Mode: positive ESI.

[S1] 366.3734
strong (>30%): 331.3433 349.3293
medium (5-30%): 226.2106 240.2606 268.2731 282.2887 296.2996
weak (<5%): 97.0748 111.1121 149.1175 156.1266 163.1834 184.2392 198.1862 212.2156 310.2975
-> Ion formula C24H48NO+; adduct and structure open. A better scan would help confirm this. Much of the strong signal is not assigned to this ion. It comes off at 16.4 min.

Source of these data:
Species: Homo sapiens
Instrument: LTQ Velos ETD
Study design: Cerebrospinal fluid from patients with undiagnosed diseases, their relatives and a reference population of people with no known metabolic disease was analysed by lipidomics and metabolomics. Each patient is compared against the reference population to find outlying metabolites and lipids.
This injection: clinical group: reference population, no known metabolic disease; material: cerebrospinal fluid; method: LC-MS/MS lipidomics, positive mode
Project: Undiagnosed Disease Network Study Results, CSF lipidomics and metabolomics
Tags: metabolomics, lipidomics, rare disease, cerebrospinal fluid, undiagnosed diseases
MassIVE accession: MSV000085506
